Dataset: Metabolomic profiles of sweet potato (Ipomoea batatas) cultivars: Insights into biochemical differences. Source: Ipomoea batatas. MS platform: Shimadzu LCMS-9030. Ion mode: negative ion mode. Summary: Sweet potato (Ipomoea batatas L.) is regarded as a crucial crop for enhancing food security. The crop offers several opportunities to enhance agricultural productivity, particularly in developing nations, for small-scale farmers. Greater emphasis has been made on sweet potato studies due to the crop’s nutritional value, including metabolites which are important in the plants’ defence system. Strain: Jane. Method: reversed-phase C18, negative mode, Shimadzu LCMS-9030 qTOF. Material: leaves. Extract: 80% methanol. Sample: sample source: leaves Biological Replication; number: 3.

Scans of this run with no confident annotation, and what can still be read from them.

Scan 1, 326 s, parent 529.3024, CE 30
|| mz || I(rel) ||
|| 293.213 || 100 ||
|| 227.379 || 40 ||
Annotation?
A weak lead: MGMG 18:3;O, C27H46O10, [M-H]-. Another ion of the same compound would help confirm this.
Assigned peaks: 293.213 C18H29O3-

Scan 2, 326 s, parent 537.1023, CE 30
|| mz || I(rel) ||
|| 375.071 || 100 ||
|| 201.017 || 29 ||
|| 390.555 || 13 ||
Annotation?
Likely 3,4-di-O-caffeoylquinic acid, O=C(C=Cc1ccc(O)c(O)c1)OC1CC(O)(C(=O)O)CC(O)C1OC(=O)C=Cc1ccc(O)c(O)c1 (C25H24O12, [M+Na-2H]-). Likely class: Organooxygen compounds. Another ion of the same compound would help confirm this.
Assigned peaks: 201.017 C9H6NaO4-

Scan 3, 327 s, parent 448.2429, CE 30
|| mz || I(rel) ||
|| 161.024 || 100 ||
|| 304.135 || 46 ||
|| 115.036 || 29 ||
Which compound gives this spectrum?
Best ion formula, uncertain: C25H35O7-. The selected precursor is its M+1 isotope peak.

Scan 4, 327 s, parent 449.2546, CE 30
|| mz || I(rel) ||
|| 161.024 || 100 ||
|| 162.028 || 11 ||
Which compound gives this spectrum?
Ion C25H37O7-, likely [M-H]- of C25H38O7; structure open. Likely class: Cinnamic acids and derivatives. This scan alone may not settle the call.
Assigned peaks: 161.024 C9H5O3-

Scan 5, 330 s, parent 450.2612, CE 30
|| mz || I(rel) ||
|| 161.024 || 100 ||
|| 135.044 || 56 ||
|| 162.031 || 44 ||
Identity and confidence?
Best ion formula, uncertain: C25H37O7-. The selected precursor is its M+1 isotope peak.

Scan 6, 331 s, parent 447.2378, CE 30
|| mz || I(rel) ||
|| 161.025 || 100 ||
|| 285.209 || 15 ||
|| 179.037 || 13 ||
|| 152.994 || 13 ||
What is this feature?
Ion C25H35O7-, likely [M-H]- of C25H36O7; structure open. This scan alone may not settle the call.
Assigned peaks: 161.025 C9H5O3-

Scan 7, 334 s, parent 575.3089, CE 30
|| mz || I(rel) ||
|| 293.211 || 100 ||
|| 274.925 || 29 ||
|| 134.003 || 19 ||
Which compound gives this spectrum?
Best ion formula, uncertain: C28H47O12-. Likely class: Fatty Acyls.
Assigned peaks: 293.211 C18H29O3-

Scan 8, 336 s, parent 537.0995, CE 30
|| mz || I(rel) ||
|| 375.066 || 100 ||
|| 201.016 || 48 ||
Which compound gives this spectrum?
Composition C25H22NaO12-; not identified further. Another ion of the same compound would help confirm this.

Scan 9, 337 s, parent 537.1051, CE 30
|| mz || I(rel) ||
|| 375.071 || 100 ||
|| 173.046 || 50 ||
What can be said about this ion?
Likely 3,4-di-O-caffeoylquinic acid, O=C(C=Cc1ccc(O)c(O)c1)OC1CC(O)(C(=O)O)CC(O)C1OC(=O)C=Cc1ccc(O)c(O)c1 (C25H24O12, [M+Na-2H]-). Likely class: Organooxygen compounds. Another ion of the same compound would help confirm this.
Assigned peaks: 173.046 C7H9O5-

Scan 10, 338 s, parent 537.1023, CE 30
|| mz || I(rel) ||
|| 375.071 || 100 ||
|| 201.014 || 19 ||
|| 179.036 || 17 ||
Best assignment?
Likely 3,4-di-O-caffeoylquinic acid, O=C(C=Cc1ccc(O)c(O)c1)OC1CC(O)(C(=O)O)CC(O)C1OC(=O)C=Cc1ccc(O)c(O)c1 (C25H24O12, [M+Na-2H]-). Likely class: Organooxygen compounds. Another ion of the same compound would help confirm this.

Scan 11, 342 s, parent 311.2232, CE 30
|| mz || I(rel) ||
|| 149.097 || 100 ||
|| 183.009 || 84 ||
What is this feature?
Composition C18H31O4-; not identified further.
Assigned peaks: 149.097 C10H13O-

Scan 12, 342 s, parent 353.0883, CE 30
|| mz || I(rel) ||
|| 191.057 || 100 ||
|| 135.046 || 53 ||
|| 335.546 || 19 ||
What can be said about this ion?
Composition C16H17O9-; not identified further. This scan alone may not settle the call.

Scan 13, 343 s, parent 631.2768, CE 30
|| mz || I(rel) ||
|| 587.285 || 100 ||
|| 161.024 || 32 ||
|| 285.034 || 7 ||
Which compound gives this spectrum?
Best ion formula, uncertain: C33H43O12-.
Assigned peaks: 161.024 C9H5O3-; 587.285 C32H43O10- (loss of CO2)

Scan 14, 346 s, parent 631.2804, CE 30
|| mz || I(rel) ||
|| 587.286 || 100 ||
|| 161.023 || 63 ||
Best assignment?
Best ion formula, uncertain: C33H43O12-.
Assigned peaks: 587.286 C32H43O10- (loss of CO2)

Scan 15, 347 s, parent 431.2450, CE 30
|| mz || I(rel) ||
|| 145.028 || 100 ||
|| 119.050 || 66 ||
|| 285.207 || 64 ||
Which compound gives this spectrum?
Composition C25H35O6-; not identified further.
Assigned peaks: 119.050 C8H7O-; 285.207 C16H29O4-
